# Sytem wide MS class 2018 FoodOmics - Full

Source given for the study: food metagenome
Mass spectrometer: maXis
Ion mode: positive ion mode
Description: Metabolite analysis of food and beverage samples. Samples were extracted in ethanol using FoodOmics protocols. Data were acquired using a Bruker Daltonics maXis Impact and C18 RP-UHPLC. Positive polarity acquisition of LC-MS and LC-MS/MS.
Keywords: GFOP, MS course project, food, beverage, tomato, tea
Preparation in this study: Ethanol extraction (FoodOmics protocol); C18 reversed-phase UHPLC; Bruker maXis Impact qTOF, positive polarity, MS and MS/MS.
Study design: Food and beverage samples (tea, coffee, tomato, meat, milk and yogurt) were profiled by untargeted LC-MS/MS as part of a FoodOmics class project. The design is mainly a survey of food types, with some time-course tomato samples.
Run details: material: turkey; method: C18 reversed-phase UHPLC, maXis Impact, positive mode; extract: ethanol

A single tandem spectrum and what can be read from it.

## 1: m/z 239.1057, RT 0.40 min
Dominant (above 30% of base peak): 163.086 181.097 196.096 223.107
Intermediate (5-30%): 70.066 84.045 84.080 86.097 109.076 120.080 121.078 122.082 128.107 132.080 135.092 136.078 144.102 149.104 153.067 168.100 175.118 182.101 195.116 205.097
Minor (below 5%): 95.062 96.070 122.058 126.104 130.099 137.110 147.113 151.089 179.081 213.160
Mass differences fit CO2 to 195.116. Fragments with one fitting formula: 135.092 C8H11N2+, 122.082 C4H12NO3+, 109.076 C6H9N2+, 86.097 C5H12N+, 84.080 C5H10N+, 70.066 C4H8N+. Commonly read as 84.080 (lysine or pipecolate immonium), though other structures fit.
